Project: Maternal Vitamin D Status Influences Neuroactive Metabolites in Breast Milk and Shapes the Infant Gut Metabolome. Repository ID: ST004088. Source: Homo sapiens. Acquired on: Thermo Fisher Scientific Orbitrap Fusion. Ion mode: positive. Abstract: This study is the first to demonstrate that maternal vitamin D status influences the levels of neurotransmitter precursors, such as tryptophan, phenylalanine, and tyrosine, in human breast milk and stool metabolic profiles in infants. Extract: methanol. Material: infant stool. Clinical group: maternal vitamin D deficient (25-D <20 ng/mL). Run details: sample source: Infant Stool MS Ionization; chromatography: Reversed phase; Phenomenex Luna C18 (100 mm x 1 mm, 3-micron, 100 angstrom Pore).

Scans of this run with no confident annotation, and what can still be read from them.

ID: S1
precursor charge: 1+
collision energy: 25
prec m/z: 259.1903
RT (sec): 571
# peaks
    '129.0546': 1000 (C6H9O3+ loss of C8H18O)
    '101.0597': 924 (C5H9O2+ loss of C9H18O2)
    '111.0440': 709 (C6H7O2+ loss of C8H20O2)
    '147.0650': 531 (C6H11O4+ loss of C8H16)
    '202.0777': 220
    '71.0856': 220 (C5H11+ loss of C9H16O4)
    '57.0700': 164 (C4H9+)
    '83.0492': 136 (C5H7O+ loss of C9H20O3)
    '158.0925': 120
    '86.0967': 96
    '193.7976': 80
    '67.0594': 73
    '55.0544': 73 (C4H7+)
END
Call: Likely Mono(2-ethylhexyl) adipate, CCCCC(CC)COC(=O)CCCCC(=O)O or a close isomer (C14H26O4, [M+H]+).
Possible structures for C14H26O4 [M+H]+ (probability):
- Mono(2-ethylhexyl) adipate, CCCCC(CC)COC(=O)CCCCC(=O)O: 0.20
- Diisobutyl adipate, CC(C)COC(=O)CCCCC(=O)OCC(C)C: 0.04
- something else: 0.76

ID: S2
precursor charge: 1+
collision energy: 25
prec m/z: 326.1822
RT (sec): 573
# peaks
    '326.1821': 1000 (C14H24N5O4+ precursor)
    '195.1129': 651 (C10H15N2O2+ loss of C4H9N3O2)
    '98.9842': 295
    '213.1233': 292 (C10H17N2O3+ loss of C4H7N3O)
    '70.0653': 144 (C4H8N+)
    '238.1185': 143 (C11H16N3O3+ loss of C3H8N2O)
    '211.1443': 108 (C11H19N2O2+ loss of C3H5N3O2)
    '174.9922': 93
    '116.0706': 71 (C5H10NO2+)
    '308.1713': 70 (C14H22N5O3+ loss of H2O)
    '212.1396': 61 (C10H18N3O2+ loss of C4H6N2O2)
    '86.0967': 57 (C5H12N+)
    '202.0777': 49
    '183.1489': 48 (C10H19N2O+ loss of C4H5N3O3)
    '194.1289': 41 (C10H16N3O+ loss of C4H8N2O3)
    '196.1166': 36
    '250.9999': 36
    '167.1183': 31 (C9H15N2O+ loss of C5H9N3O3)
    '150.9373': 29
    '150.9310': 29
    '84.0809': 25
    '237.1343': 23
END
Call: Tentative composition C14H24N5O4+.

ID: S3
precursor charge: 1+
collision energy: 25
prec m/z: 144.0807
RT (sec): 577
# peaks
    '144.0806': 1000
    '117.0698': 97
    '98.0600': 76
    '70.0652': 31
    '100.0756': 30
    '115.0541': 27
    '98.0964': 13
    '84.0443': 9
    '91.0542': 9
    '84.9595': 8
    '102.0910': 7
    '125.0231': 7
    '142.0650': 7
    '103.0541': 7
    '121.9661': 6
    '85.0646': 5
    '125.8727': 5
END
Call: The ion is C10H10N+.

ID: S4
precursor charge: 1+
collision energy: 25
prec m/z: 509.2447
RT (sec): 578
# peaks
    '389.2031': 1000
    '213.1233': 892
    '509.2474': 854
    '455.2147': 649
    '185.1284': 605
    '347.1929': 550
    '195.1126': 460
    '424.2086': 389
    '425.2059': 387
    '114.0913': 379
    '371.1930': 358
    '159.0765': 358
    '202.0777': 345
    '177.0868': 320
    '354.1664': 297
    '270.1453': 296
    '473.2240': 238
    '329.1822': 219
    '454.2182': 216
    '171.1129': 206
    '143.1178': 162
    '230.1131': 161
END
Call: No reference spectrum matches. Candidate ion formulas, none certain: C20H37N4O11+, score 0.40. Neutral losses: 2 H2O to 473.2240, C6H10O5 to 347.1929, C6H12O6 to 329.1822. Small ions: 171.1129 C8H15N2O2+, 159.0765 C6H11N2O3+, 143.1178 C7H15N2O+, 114.0913 C6H12NO+.

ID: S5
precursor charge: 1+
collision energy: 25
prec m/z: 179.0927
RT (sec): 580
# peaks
    '137.0821': 1000 (C6H9N4+ loss of C2H2O)
    '95.0604': 310 (C5H7N2+ loss of C3H4N2O)
    '179.0926': 284 (C8H11N4O+ precursor)
    '68.0496': 109 (C4H6N+ loss of C4H5N3O)
    '120.0555': 88 (C6H6N3+ loss of C2H5NO)
    '108.0444': 67 (C6H6NO+ loss of C2H5N3)
    '110.0712': 58 (C5H8N3+ loss of C3H3NO)
    '69.0448': 55 (C3H5N2+ loss of C5H6N2O)
    '152.0707': 52
    '155.9745': 42
    '113.9637': 32
    '96.0556': 31
    '131.1246': 25
    '138.0849': 24
    '116.9719': 22
    '164.1612': 21
    '106.1173': 21
END
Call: Likely formula C8H10N4O ([M+H]+, ion C8H11N4O+).

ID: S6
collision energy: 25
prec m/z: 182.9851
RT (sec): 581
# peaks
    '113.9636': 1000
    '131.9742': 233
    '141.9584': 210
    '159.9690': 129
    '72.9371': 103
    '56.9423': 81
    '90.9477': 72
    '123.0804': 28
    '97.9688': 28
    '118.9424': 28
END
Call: Reads as inorganic or metal-containing ion.

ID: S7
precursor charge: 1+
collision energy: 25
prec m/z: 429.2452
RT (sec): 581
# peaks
    '429.2453': 1000 (C18H33N6O6+ precursor)
    '316.1615': 166 (C12H22N5O5+ loss of C6H11NO)
    '225.0869': 144 (C10H13N2O4+)
    '197.0921': 94 (C9H13N2O3+)
    '356.1814': 63 (C16H26N3O6+ loss of C2H7N3)
    '412.2189': 52 (C18H30N5O6+ loss of NH3)
    '70.0653': 45 (C4H8N+)
    '299.1358': 31 (C12H19N4O5+ loss of C6H14N2O)
    '338.1703': 31 (C16H24N3O5+ loss of C2H9N3O)
    '202.0777': 31
    '129.0547': 31 (C6H9O3+)
    '370.1972': 30 (C17H28N3O6+ loss of CH5N3)
    '98.9842': 30
    '127.0867': 28 (C6H11N2O+)
    '112.0871': 27 (C5H10N3+)
    '253.1297': 24 (C11H17N4O3+ loss of C7H16N2O3)
    '243.0973': 23 (C10H15N2O5+ loss of C8H18N4O)
    '211.1082': 23 (C10H15N2O3+)
    '152.0564': 21 (C5H6N5O+)
    '281.1242': 20 (C12H17N4O4+ loss of C6H16N2O2)
    '152.0822': 19 (C7H10N3O+)
    '183.1129': 19 (C9H15N2O2+)
END
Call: Tentative composition C18H33N6O6+.

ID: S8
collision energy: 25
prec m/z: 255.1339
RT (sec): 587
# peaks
    '195.1128': 1000 (C10H15N2O2+ loss of C2H4O2)
    '238.1184': 981
    '227.1389': 310 (C11H19N2O3+ loss of CO)
    '191.1178': 215 (C11H15N2O+ loss of CH2O2 + H2O)
    '84.0809': 146 (C5H10N+ loss of C7H9NO4)
    '255.1338': 139 (C12H19N2O4+ precursor)
    '70.0653': 101 (C4H8N+ loss of C8H11NO4)
    '167.1179': 93 (C9H15N2O+ loss of C3H4O3)
    '164.1070': 82 (C10H14NO+ loss of C2H5NO3)
    '239.1218': 68
    '130.0863': 61 (C6H12NO2+ loss of C6H7NO2)
    '196.1162': 60
    '98.0601': 57 (C5H8NO+ loss of C7H11NO3)
    '125.0710': 49 (C6H9N2O+ loss of C6H10O3)
    '148.1121': 48 (C10H14N+ loss of C2H5NO4)
    '182.1175': 44 (C10H16NO2+ loss of C2H3NO2)
    '228.1423': 29
    '228.1017': 27
    '126.0220': 24
    '209.1283': 23
    '182.0964': 22
END
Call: Likely formula C12H18N2O4 ([M+H]+, ion C12H19N2O4+). The spectrum may be mixed.
Possible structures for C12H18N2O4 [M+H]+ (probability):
- O=C(O)CCCCC1NC(=O)C2CCCN2C1=O (in silico): 0.12
- something else: 0.88

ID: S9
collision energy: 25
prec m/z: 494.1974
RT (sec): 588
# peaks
    '148.0603': 1000 (C5H10NO4+)
    '138.0548': 721 (C7H8NO2+)
    '291.1189': 562 (C11H19N2O7+)
    '329.1346': 436 (C14H21N2O7+ loss of C5H11NO5)
    '126.0549': 366 (C6H8NO2+)
    '186.0760': 317 (C8H12NO4+)
    '144.0653': 298 (C6H10NO3+)
    '301.1397': 296 (C13H21N2O6+ loss of C6H11NO6)
    '168.0655': 226 (C8H10NO3+)
    '476.1883': 150 (C19H30N3O11+ loss of H2O)
    '202.0777': 104
    '116.0705': 102 (C5H10NO2+)
    '213.1230': 86 (C10H17N2O3+)
    '102.0549': 85 (C4H8NO2+)
    '130.0498': 82 (C5H8NO3+)
    '410.2284': 81
    '204.0868': 75 (C8H14NO5+)
    '330.1378': 63
    '477.1939': 56
    '347.1456': 55 (C14H23N2O8+ loss of C5H9NO4)
    '292.1241': 54
    '203.1021': 53 (C8H15N2O4+)
END
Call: [M+H]+ of C19H31N3O12; a weak lead is CC(=O)NC1C(O)OC(CO)C(O)C1OC(C)C(=O)NC(C)C(=O)NC(CCC(=O)O)C(=O)O or something close to it.
Possible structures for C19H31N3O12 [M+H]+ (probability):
- CC(=O)NC1C(O)OC(CO)C(O)C1OC(C)C(=O)NC(C)C(=O)NC(CCC(=O)O)C(=O)O: 0.56
- something else: 0.44

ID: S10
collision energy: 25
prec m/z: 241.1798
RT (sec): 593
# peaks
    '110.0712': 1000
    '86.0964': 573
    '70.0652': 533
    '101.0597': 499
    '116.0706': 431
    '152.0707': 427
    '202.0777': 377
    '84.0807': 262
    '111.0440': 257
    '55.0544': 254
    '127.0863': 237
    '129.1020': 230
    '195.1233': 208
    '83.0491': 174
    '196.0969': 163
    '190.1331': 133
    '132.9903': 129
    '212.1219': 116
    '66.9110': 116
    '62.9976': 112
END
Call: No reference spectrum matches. Formula: undetermined. Small ions: 111.0440 C6H7O2+, 101.0597 C5H9O2+, 83.0491 C5H7O+, 55.0544 C4H7+. The spectrum may be mixed.

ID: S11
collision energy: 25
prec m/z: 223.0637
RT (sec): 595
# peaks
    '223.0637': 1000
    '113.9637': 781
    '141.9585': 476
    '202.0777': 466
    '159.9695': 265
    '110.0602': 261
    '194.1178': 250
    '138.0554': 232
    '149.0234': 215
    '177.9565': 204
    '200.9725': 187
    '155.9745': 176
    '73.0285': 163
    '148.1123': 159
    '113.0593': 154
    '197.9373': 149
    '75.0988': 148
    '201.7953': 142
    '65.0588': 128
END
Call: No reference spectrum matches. Formula: undetermined. Small ions: 113.0593 C6H9O2+, 110.0602 C6H8NO+, 73.0285 C3H5O2+.

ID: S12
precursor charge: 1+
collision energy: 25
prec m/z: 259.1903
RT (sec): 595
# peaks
    '129.0546': 1000 (C6H9O3+ loss of C8H18O)
    '101.0596': 800 (C5H9O2+ loss of C9H18O2)
    '111.0440': 684 (C6H7O2+ loss of C8H20O2)
    '147.0651': 529 (C6H11O4+ loss of C8H16)
    '202.0777': 192
    '71.0856': 180 (C5H11+ loss of C9H16O4)
    '57.0699': 142 (C4H9+)
    '83.0492': 112 (C5H7O+ loss of C9H20O3)
    '55.0543': 111 (C4H7+)
    '128.0173': 97
    '116.0706': 77
    '71.8758': 75
    '86.0964': 73
    '197.9524': 62
END
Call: Likely Mono(2-ethylhexyl) adipate, CCCCC(CC)COC(=O)CCCCC(=O)O or a close isomer (C14H26O4, [M+H]+). Class: Fatty Acyls.
Possible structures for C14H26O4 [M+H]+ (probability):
- Mono(2-ethylhexyl) adipate, CCCCC(CC)COC(=O)CCCCC(=O)O: 0.20
- Diisobutyl adipate, CC(C)COC(=O)CCCCC(=O)OCC(C)C: 0.04
- something else: 0.76

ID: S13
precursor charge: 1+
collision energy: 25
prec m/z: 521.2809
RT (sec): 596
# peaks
    '437.2401': 1000 (C21H33N4O6+ loss of CH8O4)
    '307.2019': 810 (C17H27N2O3+)
    '467.2507': 797 (C22H35N4O7+ loss of 3 H2O)
    '277.1913': 793 (C16H25N2O2+)
    '230.1388': 645 (C11H20NO4+)
    '305.1865': 591
    '335.1970': 573
    '317.1863': 407
    '449.2401': 390 (C22H33N4O6+ loss of H8O4)
    '325.2125': 339 (C17H29N2O4+ loss of C5H12N2O6)
    '194.1177': 329 (C11H16NO2+)
    '299.0619': 253
    '212.1283': 244 (C11H18NO3+)
    '289.1913': 230
    '438.2433': 206
    '248.1495': 204 (C11H22NO5+)
    '468.2545': 199
    '223.0638': 182
    '164.1069': 181 (C10H14NO+)
    '227.1756': 171 (C12H23N2O2+)
    '354.1660': 158 (C18H26O7+•)
    '343.2238': 155 (C17H31N2O5+ loss of C5H10N2O5)
END
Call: Likely formula C22H40N4O10 ([M+H]+, ion C22H41N4O10+). Class: Carboxylic acids and derivatives.

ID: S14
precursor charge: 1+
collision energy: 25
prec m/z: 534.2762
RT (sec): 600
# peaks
    '126.0548': 1000 (C6H8NO2+)
    '204.0867': 957 (C8H14NO5+)
    '214.1188': 948 (C9H16N3O3+)
    '331.1984': 869 (C14H27N4O5+)
    '534.2776': 591 (C22H40N5O10+ precursor)
    '202.0777': 491
    '268.1656': 417 (C13H22N3O3+)
    '72.0808': 403 (C4H10N+)
    '232.1293': 358 (C9H18N3O4+)
    '314.1716': 257 (C14H24N3O5+)
    '450.4924': 175
    '448.5170': 173
    '332.2009': 171
    '138.0547': 166 (C7H8NO2+)
    '417.1979': 162 (C17H29N4O8+ loss of C5H11NO2)
    '166.8128': 161
    '262.2430': 152
    '158.9257': 151
    '94.9105': 150
    '315.0579': 148 (C12H13NO9+•)
    '394.4216': 147
    '85.8944': 140
END
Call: Tentative composition C22H40N5O10+.

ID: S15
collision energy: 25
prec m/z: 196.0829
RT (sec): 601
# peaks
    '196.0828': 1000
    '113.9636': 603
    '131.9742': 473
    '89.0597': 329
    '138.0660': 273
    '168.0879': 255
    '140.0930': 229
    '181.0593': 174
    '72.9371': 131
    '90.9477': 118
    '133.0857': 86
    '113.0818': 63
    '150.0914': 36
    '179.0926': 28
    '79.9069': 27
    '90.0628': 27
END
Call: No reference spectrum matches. Formula: undetermined. Neutral losses: CO to 168.0879. Small ions: 168.0879 C6H10N5O+, 150.0914 C9H12NO+, 140.0930 C5H10N5+, 138.0660 C6H8N3O+, 133.0857 C6H13O3+, 113.0818 C4H9N4+, 89.0597 C4H9O2+. Possible markers: 89.0597 (polyethylene glycol unit).

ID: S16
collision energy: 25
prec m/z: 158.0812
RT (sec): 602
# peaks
    '70.0652': 1000 (C4H8N+ loss of C3H4O3)
    '112.0756': 757 (C6H10NO+ loss of CH2O2)
    '116.0706': 316 (C5H10NO2+ loss of C2H2O)
    '115.9640': 266
    '114.9714': 227
    '158.0814': 182 (C7H12NO3+ precursor)
    '92.9481': 150
    '102.0913': 146 (C5H12NO+ loss of C2O2)
    '125.0025': 138
    '117.9594': 137
    '130.0649': 135
    '74.9376': 131
    '55.9344': 125
    '97.0075': 124
    '133.9747': 113
    '135.9451': 98
    '69.0700': 71 (C5H9+ loss of C2H3NO3)
    '113.0597': 70 (C6H9O2+ loss of CH3NO)
    '135.9698': 69
    '84.0807': 62 (C5H10N+ loss of C2H2O3)
    '153.9563': 62
    '90.9476': 58
END
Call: [M+H]+ of C7H11NO3; best candidate, uncertain: N-acetylproline, CC(=O)N1CCCC1C(=O)O. The spectrum may be mixed.
Possible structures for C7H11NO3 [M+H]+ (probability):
- N-acetylproline, CC(=O)N1CCCC1C(=O)O: 0.58
- something else: 0.42

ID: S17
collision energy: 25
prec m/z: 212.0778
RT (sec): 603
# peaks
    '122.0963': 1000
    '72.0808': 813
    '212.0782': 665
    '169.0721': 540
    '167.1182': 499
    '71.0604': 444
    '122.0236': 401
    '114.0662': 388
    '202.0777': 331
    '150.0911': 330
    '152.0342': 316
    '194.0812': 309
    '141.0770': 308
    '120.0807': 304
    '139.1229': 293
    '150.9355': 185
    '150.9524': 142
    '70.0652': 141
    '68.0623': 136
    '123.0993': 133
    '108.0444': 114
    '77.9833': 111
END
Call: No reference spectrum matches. Formula: undetermined. Neutral losses: HNCO to 169.0721. Small ions: 169.0721 C6H9N4O2+, 141.0770 C5H9N4O+, 120.0807 C8H10N+, 114.0662 C4H8N3O+, 108.0444 C6H6NO+, 72.0808 C4H10N+, 71.0604 C3H7N2+, 70.0652 C4H8N+. Possible markers: 120.0807 (phenylalanine immonium).

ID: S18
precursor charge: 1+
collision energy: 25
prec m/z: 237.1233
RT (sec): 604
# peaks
    '148.1120': 1000 (C10H14N+ loss of C2H3NO3)
    '175.1228': 784 (C11H15N2+ loss of CH2O3)
    '146.0598': 708 (C9H8NO+ loss of C3H9NO2)
    '202.0777': 219
    '158.0964': 208 (C11H12N+ loss of CH5NO3)
    '84.0808': 149 (C5H10N+ loss of C7H7NO3)
    '192.0882': 144
    '150.9337': 120
    '174.0545': 105 (C10H8NO2+ loss of C2H9NO)
    '94.0652': 100 (C6H8N+ loss of C6H9NO3)
    '195.1125': 96 (C10H15N2O2+ loss of C2H2O)
    '191.0814': 91 (C10H11N2O2+ loss of C2H6O)
    '120.0806': 86 (C8H10N+ loss of C4H7NO3)
    '150.9395': 82
    '86.0962': 81 (C5H12N+ loss of C7H5NO3)
    '176.1072': 80 (C11H14NO+ loss of CH3NO2)
    '203.0811': 79
    '230.2836': 76
    '82.0649': 74 (C5H8N+ loss of C7H9NO3)
    '92.1188': 73
    '165.9080': 73
END
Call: Tentative composition C12H17N2O3+.

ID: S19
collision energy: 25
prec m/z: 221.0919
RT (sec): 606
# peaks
    '90.0549': 1000 (C3H8NO2+ loss of C8H5NO)
    '202.1075': 452
    '184.0968': 271
    '175.0865': 241 (C10H11N2O+ loss of CH2O2)
    '116.0341': 198 (C4H6NO3+ loss of C7H7N)
    '124.0756': 196 (C7H10NO+ loss of C4H3NO2)
    '98.0236': 99 (C4H4NO2+ loss of C7H9NO)
    '85.0648': 99 (C5H9O+ loss of C6H4N2O2)
    '158.0600': 97 (C10H8NO+ loss of CH5NO2)
    '203.1108': 84
    '221.0921': 79 (C11H13N2O3+ precursor)
    '142.0861': 79
    '91.0583': 71
    '103.0752': 67
    '72.0444': 63 (C3H6NO+ loss of C8H7NO2)
    '130.0651': 60 (C9H8N+ loss of C2H5NO3)
    '95.0491': 57 (C6H7O+ loss of C5H6N2O2)
    '185.1002': 51
    '146.0599': 45 (C9H8NO+ loss of C2H5NO2)
    '69.0699': 42 (C5H9+ loss of C6H4N2O3)
    '132.0445': 38
    '204.0654': 37
END
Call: Tentative composition C11H13N2O3+. The spectrum may be mixed.
Possible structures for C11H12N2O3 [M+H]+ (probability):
- Oxindolylalanine, NC(CC1C(=O)Nc2ccccc21)C(=O)O: 0.15
- something else: 0.85

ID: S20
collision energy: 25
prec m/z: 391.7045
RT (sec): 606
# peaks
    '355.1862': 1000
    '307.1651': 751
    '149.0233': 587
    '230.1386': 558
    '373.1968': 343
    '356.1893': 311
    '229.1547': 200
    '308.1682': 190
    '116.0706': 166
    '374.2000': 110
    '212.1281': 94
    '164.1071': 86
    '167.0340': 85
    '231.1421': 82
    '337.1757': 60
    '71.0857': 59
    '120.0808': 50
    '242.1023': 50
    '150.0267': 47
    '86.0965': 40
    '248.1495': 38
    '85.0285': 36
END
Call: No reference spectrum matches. Formula: undetermined. Small ions: 164.1071 C10H14NO+, 116.0706 C5H10NO2+, 71.0857 C5H11+. The spectrum may be mixed.

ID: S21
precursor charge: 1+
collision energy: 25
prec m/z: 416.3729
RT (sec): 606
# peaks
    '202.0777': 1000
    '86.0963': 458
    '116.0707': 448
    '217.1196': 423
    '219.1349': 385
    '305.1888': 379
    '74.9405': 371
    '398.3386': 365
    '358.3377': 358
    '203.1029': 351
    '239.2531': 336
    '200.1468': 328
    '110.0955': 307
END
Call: Tentative composition C24H50NO4+. Much of the strong signal is not assigned to this ion.

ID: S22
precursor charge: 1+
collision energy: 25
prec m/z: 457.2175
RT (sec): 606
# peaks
    '373.1765': 1000 (C20H25N2O5+ loss of CH8O4)
    '421.1979': 648 (C21H29N2O7+ loss of 2 H2O)
    '254.1499': 295
    '439.2083': 226 (C21H31N2O8+ loss of H2O)
    '374.1800': 180
    '295.1656': 158 (C15H23N2O4+ loss of C6H10O5)
    '202.0777': 153
    '457.2195': 153 (C21H33N2O9+ precursor)
    '86.0965': 131 (C5H12N+)
    '403.1871': 127 (C21H27N2O6+ loss of 3 H2O)
    '260.0922': 107
    '164.1068': 101 (C10H14NO+)
    '422.2002': 73
    '196.1337': 71 (C11H18NO2+)
    '373.1454': 64
    '230.1388': 64 (C11H20NO4+)
    '421.1639': 61
    '116.0707': 58 (C5H10NO2+)
    '235.9745': 58
    '146.8563': 54
    '373.1395': 54 (C19H21N2O6+ loss of C2H12O3)
    '72.0093': 53
END
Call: Likely formula C21H32N2O9 ([M+H]+, ion C21H33N2O9+).
